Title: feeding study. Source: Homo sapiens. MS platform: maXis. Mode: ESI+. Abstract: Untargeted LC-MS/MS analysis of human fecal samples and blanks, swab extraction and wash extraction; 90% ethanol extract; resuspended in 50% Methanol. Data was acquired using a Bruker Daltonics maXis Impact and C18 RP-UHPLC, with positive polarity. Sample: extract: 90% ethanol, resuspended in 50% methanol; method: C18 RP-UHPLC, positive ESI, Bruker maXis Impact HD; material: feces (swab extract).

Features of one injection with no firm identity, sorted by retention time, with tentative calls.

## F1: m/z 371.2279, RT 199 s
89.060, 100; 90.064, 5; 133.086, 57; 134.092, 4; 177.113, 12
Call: [M+H]+ of C16H34O9, probably Octaethylene glycol, OCCOCCOCCOCCOCCOCCOCCOCCO. Class: Organooxygen compounds.
Candidates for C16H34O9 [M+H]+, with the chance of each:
  0.88 Octaethylene glycol, OCCOCCOCCOCCOCCOCCOCCOCCO
  0.12 not listed
Assigned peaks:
  m/z 89.060 C4H9O2+ from *CCOCCO
  m/z 133.086 C6H13O3+ from *CCOCCOCCO
  m/z 177.113 C8H17O4+ from *CCOCCOCCOCCO

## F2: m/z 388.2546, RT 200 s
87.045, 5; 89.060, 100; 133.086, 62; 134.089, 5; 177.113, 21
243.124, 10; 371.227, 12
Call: [M+NH4]+ of C16H34O9, probably Octaethylene glycol, OCCOCCOCCOCCOCCOCCOCCOCCO.
Candidates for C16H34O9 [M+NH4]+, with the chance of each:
  0.87 Octaethylene glycol, OCCOCCOCCOCCOCCOCCOCCOCCO
  0.13 not listed
Assigned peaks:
  m/z 87.045 C4H7O2+
  m/z 89.060 C4H9O2+ from *CCOCCO
  m/z 133.086 C6H13O3+ from *CCOCCOCCO
  m/z 177.113 C8H17O4+ from *CCOCCOCCOCCO
  m/z 371.227 C16H35O9+

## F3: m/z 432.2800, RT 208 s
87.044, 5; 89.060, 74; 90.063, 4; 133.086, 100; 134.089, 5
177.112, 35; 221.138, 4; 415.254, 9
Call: [M+NH4]+ of C18H38O10, probably Nonaethylene glycol, OCCOCCOCCOCCOCCOCCOCCOCCOCCO. Class: Organooxygen compounds.
Candidates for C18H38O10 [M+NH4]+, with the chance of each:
  0.87 Nonaethylene glycol, OCCOCCOCCOCCOCCOCCOCCOCCOCCO
  0.13 not listed
Assigned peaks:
  m/z 87.044 C4H7O2+
  m/z 89.060 C4H9O2+ from *CCOCCO
  m/z 133.086 C6H13O3+ from *CCOCCOCCO
  m/z 177.112 C8H17O4+ from *CCOCCOCCOCCO
  m/z 221.138 C10H21O5+ from *CCOCCOCCOCCOCCO
  m/z 415.254 C18H39O10+

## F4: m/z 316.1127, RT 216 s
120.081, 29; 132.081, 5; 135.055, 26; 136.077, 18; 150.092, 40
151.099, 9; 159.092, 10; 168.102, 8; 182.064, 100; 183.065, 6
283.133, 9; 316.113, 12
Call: [M+H]+ of C16H17N3O2S, probably 5-O-Desmethyl Omeprazole Sulfide, COc1c(C)cnc(CSc2nc3ccc(O)cc3[nH]2)c1C. Class: Benzimidazoles.
Candidates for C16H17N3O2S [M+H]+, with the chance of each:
  0.73 5-O-Desmethyl Omeprazole Sulfide, COc1c(C)cnc(CSc2nc3ccc(O)cc3[nH]2)c1C
  0.27 not listed
Assigned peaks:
  m/z 120.081 C8H10N+
  m/z 132.081 C9H10N+
  m/z 135.055 C7H7N2O+ from *c1nc2ccc(O)cc2[nH]1
  m/z 136.077 C8H10NO+ from *c1ncc(C)c(OC)c1C
  m/z 150.092 C9H12NO+ from *Cc1ncc(C)c(OC)c1C
  m/z 159.092 C10H11N2+
  m/z 168.102 C9H14NO2+
  m/z 182.064 C9H12NOS+ from *SCc1ncc(C)c(OC)c1C
  m/z 316.113 precursor

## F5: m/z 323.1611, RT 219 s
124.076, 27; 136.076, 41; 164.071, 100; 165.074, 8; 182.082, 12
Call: Tentative composition C16H23N2O5+.
Assigned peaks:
  m/z 124.076 C7H10NO+
  m/z 136.076 C8H10NO+
  m/z 164.071 C9H10NO2+
  m/z 182.082 C9H12NO3+

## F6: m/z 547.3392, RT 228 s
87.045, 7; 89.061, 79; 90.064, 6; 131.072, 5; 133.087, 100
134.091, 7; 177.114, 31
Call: [M+H]+ of C24H50O13, probably dodecaethylene glycol, OCCOCCOCCOCCOCCOCCOCCOCCOCCOCCOCCOCCO.
Candidates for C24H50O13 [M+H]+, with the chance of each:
  0.83 dodecaethylene glycol, OCCOCCOCCOCCOCCOCCOCCOCCOCCOCCOCCOCCO
  0.17 not listed
Assigned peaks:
  m/z 87.045 C4H7O2+
  m/z 89.061 C4H9O2+ from *CCOCCO
  m/z 131.072 C6H11O3+
  m/z 133.087 C6H13O3+ from *CCOCCOCCO

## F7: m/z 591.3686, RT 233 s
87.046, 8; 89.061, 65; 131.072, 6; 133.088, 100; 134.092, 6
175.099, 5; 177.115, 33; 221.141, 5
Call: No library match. Formula: undetermined. By mass alone: 89.061 C4H9O2+, 87.046 C4H7O2+. Commonly read as 89.061 (polyethylene glycol unit), though other structures fit.

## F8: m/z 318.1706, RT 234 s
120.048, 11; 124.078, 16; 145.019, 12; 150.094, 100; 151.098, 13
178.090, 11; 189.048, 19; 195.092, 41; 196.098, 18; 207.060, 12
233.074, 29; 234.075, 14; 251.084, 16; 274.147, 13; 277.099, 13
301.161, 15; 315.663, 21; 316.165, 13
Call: Tentative composition C16H25NNaO4+. This ion alone may not settle the call. Much of the strong signal is not assigned to this ion.

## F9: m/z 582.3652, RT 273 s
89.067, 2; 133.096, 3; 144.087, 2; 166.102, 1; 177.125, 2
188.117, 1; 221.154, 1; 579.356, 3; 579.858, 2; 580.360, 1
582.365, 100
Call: Tentative composition C31H52NO9+. This scan alone may not settle the call.

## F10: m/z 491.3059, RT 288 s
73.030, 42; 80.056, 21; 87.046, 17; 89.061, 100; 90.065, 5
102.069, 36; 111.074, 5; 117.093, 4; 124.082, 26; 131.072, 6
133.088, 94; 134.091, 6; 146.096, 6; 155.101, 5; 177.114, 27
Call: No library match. Formula: undetermined. By mass alone: 89.061 C4H9O2+, 87.046 C4H7O2+, 73.030 C3H5O2+. Commonly read as 89.061 (polyethylene glycol unit), though other structures fit.

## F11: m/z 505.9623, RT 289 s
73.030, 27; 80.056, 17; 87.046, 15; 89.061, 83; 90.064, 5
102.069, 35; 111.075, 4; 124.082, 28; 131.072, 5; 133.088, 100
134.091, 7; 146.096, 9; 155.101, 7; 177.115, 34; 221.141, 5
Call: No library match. Formula: undetermined. By mass alone: 89.061 C4H9O2+, 87.046 C4H7O2+, 73.030 C3H5O2+. Commonly read as 89.061 (polyethylene glycol unit), though other structures fit.

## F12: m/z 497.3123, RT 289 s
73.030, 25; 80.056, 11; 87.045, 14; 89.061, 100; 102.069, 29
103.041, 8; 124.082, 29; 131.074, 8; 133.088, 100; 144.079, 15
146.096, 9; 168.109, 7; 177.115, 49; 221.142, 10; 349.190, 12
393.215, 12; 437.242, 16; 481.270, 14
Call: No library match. Formula: undetermined. By mass alone: 89.061 C4H9O2+, 87.045 C4H7O2+, 73.030 C3H5O2+. Commonly read as 89.061 (polyethylene glycol unit), though other structures fit.

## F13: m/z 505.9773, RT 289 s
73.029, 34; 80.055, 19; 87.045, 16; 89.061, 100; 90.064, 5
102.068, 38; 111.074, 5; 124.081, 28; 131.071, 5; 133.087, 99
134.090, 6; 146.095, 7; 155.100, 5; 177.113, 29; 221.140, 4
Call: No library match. Formula: undetermined. By mass alone: 89.061 C4H9O2+, 87.045 C4H7O2+, 73.029 C3H5O2+. Commonly read as 89.061 (polyethylene glycol unit), though other structures fit.

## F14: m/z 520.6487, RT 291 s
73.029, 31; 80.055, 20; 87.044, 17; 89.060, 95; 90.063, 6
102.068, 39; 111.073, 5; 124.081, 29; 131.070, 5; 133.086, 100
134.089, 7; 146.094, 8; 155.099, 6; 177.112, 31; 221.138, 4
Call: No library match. Formula: undetermined. By mass alone: 89.060 C4H9O2+, 87.044 C4H7O2+, 73.029 C3H5O2+. Commonly read as 89.060 (polyethylene glycol unit), though other structures fit.

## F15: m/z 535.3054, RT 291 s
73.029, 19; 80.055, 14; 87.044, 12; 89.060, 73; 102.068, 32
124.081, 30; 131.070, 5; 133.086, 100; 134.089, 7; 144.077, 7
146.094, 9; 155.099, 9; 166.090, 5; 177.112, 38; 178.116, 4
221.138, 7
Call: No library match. Formula: undetermined. By mass alone: 89.060 C4H9O2+, 87.044 C4H7O2+, 73.029 C3H5O2+. Commonly read as 89.060 (polyethylene glycol unit), though other structures fit.

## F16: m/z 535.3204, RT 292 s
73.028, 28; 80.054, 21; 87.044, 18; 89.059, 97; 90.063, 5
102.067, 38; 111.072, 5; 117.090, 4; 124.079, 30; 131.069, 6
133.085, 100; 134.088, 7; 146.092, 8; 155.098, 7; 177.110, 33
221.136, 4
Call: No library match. Formula: undetermined. By mass alone: 89.059 C4H9O2+, 87.044 C4H7O2+, 73.028 C3H5O2+. Commonly read as 89.059 (polyethylene glycol unit), though other structures fit.

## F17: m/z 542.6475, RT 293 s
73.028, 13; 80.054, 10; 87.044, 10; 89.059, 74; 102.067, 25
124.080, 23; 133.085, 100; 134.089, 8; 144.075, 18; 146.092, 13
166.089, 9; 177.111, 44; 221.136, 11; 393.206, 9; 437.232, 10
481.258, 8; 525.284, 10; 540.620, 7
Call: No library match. Formula: undetermined. By mass alone: 89.059 C4H9O2+, 87.044 C4H7O2+, 73.028 C3H5O2+. Commonly read as 89.059 (polyethylene glycol unit), though other structures fit.

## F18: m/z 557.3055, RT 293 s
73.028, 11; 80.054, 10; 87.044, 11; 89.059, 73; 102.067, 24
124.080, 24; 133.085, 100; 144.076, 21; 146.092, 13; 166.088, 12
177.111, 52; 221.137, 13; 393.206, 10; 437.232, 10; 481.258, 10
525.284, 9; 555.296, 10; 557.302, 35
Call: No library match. Formula: undetermined. By mass alone: 89.059 C4H9O2+, 87.044 C4H7O2+, 73.028 C3H5O2+. Commonly read as 89.059 (polyethylene glycol unit), though other structures fit.

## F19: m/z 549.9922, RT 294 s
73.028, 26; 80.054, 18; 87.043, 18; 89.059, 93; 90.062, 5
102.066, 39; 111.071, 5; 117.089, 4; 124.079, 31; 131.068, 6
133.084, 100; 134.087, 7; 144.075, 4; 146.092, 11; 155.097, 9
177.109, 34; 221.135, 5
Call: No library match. Formula: undetermined. By mass alone: 89.059 C4H9O2+, 87.043 C4H7O2+, 73.028 C3H5O2+. Commonly read as 89.059 (polyethylene glycol unit), though other structures fit.

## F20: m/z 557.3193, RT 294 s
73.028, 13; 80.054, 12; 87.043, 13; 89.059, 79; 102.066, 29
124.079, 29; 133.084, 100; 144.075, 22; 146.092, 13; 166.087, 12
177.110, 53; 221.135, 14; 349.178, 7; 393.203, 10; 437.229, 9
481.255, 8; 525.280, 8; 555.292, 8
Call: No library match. Formula: undetermined. By mass alone: 144.075 C5H10N3O2+, 89.059 C4H9O2+, 87.043 C4H7O2+, 73.028 C3H5O2+. Commonly read as 89.059 (polyethylene glycol unit), though other structures fit.

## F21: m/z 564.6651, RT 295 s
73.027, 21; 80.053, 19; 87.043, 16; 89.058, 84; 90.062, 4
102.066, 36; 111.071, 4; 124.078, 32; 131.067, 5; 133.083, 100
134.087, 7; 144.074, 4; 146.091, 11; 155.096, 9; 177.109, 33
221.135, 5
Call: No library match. Formula: undetermined. By mass alone: 89.058 C4H9O2+, 87.043 C4H7O2+, 73.027 C3H5O2+. Commonly read as 89.058 (polyethylene glycol unit), though other structures fit.

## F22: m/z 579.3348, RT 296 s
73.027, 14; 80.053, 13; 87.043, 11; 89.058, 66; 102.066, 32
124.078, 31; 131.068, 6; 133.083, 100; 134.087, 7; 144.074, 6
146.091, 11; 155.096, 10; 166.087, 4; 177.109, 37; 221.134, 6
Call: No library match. Formula: undetermined. By mass alone: 89.058 C4H9O2+, 87.043 C4H7O2+, 73.027 C3H5O2+. Commonly read as 89.058 (polyethylene glycol unit), though other structures fit.

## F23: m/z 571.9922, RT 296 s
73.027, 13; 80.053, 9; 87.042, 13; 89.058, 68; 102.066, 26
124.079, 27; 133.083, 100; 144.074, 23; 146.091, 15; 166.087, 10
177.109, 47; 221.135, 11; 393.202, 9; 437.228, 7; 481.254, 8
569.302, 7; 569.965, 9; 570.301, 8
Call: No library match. Formula: undetermined. By mass alone: 89.058 C4H9O2+, 87.042 C4H7O2+, 73.027 C3H5O2+. Commonly read as 89.058 (polyethylene glycol unit), though other structures fit.

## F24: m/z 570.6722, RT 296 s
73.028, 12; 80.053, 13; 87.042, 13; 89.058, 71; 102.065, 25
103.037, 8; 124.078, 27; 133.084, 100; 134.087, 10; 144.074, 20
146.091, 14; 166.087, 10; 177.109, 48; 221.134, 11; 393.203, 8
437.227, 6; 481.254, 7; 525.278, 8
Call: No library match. Formula: undetermined. By mass alone: 103.037 C4H7O3+, 89.058 C4H9O2+, 87.042 C4H7O2+, 73.028 C3H5O2+. Commonly read as 89.058 (polyethylene glycol unit), though other structures fit.

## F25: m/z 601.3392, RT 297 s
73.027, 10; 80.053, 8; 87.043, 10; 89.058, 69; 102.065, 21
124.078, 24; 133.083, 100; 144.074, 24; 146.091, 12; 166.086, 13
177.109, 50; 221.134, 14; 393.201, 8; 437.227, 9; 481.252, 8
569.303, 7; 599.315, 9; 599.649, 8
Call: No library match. Formula: undetermined. By mass alone: 89.058 C4H9O2+, 87.043 C4H7O2+, 73.027 C3H5O2+. Commonly read as 89.058 (polyethylene glycol unit), though other structures fit.
